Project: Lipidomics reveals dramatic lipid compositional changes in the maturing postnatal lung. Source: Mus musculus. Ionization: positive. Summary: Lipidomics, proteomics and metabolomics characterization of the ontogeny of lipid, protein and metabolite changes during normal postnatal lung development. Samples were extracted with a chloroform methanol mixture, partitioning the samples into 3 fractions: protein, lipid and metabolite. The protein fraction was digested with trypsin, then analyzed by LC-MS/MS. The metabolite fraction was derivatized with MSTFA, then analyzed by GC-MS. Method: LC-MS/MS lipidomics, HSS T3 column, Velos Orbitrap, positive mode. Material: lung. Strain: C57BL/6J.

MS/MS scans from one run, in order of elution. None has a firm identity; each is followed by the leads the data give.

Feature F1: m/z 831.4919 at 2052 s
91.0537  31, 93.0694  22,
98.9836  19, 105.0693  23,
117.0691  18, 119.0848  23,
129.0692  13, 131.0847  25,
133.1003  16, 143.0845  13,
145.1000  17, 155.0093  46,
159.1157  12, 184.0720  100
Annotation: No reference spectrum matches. Formula: undetermined. Fragments with one fitting formula: 159.1157 C12H15+, 145.1000 C11H13+, 143.0845 C11H11+, 133.1003 C10H13+, 131.0847 C10H11+, 129.0692 C10H9+, 119.0848 C9H11+, 117.0691 C9H9+, 105.0693 C8H9+, 93.0694 C7H9+, 91.0537 C7H7+.

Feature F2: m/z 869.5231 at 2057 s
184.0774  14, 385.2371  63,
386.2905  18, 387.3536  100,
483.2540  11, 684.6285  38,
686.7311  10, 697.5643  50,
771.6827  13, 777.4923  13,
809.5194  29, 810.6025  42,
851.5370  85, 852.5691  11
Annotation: Best ion formula, uncertain: C50H78O10P+. Another ion of the same compound would help confirm this. Some main peaks are unassigned, so the spectrum may be mixed.

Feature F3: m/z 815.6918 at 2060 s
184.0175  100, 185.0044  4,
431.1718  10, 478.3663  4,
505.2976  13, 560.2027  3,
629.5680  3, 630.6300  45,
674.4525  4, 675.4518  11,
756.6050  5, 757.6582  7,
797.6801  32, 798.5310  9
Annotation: Best ion formula, uncertain: C47H96N2O6P+.
